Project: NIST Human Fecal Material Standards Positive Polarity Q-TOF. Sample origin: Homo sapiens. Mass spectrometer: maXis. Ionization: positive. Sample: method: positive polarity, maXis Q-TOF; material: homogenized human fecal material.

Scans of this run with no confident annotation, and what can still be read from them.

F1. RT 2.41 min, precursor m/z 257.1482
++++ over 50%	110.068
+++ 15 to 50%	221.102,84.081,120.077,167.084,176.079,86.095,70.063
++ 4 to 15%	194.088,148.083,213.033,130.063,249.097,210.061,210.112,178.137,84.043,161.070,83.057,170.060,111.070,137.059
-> Tentative composition C12H21N2O4+. Another ion of the same compound would help confirm this.

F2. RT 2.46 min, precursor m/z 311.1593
++++ over 50%	311.159 [precursor]
+++ 15 to 50%	211.106 [C10H15N2O3+],193.094 [C10H13N2O2+],120.078,129.100 [C6H13N2O+],110.069,86.095 [C5H12N+],84.079 [C5H10N+]
++ 4 to 15%	181.049 [C9H9O4+],112.038 [C5H6NO2+],293.150,84.043 [C4H6NO+],309.180,275.089,139.037 [C7H7O3+],70.064 [C4H8N+],111.052,136.074 [C8H10NO+],225.071,209.127 [C11H17N2O2+],178.095,231.061
-> Tentative composition C15H23N2O5+. Estimated probability 0.53.

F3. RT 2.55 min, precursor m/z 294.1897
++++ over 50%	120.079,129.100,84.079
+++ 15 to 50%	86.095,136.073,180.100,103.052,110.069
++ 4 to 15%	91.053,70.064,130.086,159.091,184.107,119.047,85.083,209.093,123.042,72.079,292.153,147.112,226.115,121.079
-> By mass alone: 130.086 C6H12NO2+, 91.053 C7H7+, 86.095 C5H12N+, 84.079 C5H10N+, 72.079 C4H10N+, 70.064 C4H8N+. Often a marker: 86.095 (leucine or isoleucine immonium), 84.079 (lysine or pipecolate immonium); isomers are possible. Formula: undetermined. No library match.
